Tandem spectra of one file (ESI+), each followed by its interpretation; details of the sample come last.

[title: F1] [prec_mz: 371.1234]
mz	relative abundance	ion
87.0470	1187
185.1296	1098
209.0833	1425	C14H11NO+•
229.9246	979
247.9360	1395
271.0557	1039
280.0894	1127
291.1153	1157
309.1326	1098
335.1027	10000	C19H15N2O4+ (loss of 2 H2O)
335.3349	891
336.1026	1276
353.1141	7090	C19H17N2O5+ (loss of H2O)
371.1247	4807	precursor
Result: Best ion formula, uncertain: C19H19N2O6+. Elutes at 2.8 min.

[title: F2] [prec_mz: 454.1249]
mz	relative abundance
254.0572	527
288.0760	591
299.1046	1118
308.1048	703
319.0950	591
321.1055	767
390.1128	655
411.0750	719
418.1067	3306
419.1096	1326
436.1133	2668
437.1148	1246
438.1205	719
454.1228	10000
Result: Neutral losses: H2O to 436.1133. Candidate ion formulas, none certain: C25H19F3NO4+ 0.20. Elutes at 2.9 min.

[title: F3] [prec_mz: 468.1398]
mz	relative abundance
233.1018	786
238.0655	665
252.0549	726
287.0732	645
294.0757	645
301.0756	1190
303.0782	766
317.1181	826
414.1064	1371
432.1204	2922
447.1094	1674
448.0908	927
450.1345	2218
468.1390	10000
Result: Neutral losses: 3 H2O to 414.1064. Elutes at 3.1 min.

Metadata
Species: Homo sapiens
Acquired on: maXis impact HD
Material: stool (fecal swab)
Method: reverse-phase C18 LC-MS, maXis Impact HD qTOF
Extract: 90% ethanol-water
Dataset: American Gut Phase 1 - Metabolomics
Tags: human, stool, fecal, metabolome
MassIVE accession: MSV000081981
